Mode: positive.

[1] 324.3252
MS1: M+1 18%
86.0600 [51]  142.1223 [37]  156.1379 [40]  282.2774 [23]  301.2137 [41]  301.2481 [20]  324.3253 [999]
Tentative composition C21H42NO+. RT = 3.9 min Energy setting: 25.
Possible structures for C21H41NO [M+H]+ (probability): N-propyloctadec-9-enamide, CCCCCCCCC=CCCCCCCCC(=O)NCCC, p=0.11 | 2-methyl-N-(2-methylhexadecyl)prop-2-enamide, C=C(C)C(=O)NCC(C)CCCCCCCCCCCCCC, p=0.06 | something else, p=0.83
Fragment ions: 86.0600 C4H8NO+ | 142.1223 C8H16NO+ | 156.1379 C9H18NO+ | 324.3253 C21H42NO+ precursor

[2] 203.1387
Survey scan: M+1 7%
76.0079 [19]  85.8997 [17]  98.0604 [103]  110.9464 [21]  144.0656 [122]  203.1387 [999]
Tentative composition C9H19N2O3+. Likely class: Carboxylic acids and derivatives. RT = 3.8 min Energy setting: 25.
Possible structures for C9H19N2O3 [M]+ (probability): C[N+](C)(C)CCCC(=O)NCC(=O)O (in silico), p=0.13 | C[N+](C)(C)CC(=O)NCCCC(=O)O (in silico), p=0.03 | something else, p=0.84
Fragment ions: 98.0604 C5H8NO+ | 144.0656 C6H10NO3+ (C3H9N lost) | 203.1387 C9H19N2O3+ precursor

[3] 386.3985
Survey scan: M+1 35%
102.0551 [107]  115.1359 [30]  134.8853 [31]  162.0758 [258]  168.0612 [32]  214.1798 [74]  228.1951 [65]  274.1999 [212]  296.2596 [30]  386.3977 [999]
Tentative composition C24H52NO2+. RT = 3.8 min Energy setting: 25.

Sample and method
Source: Mus musculus
MS platform: Thermo Q Exactive Plus Orbitrap
Sample: treatment: 24 h fasting, no NAC; material: liver; method: positive mode, reversed phase C18; genotype: wild type; chromatography: Reversed phase; ACQUITY UPLC CSH C18 (100 x 2.1mm,1.7um)
Data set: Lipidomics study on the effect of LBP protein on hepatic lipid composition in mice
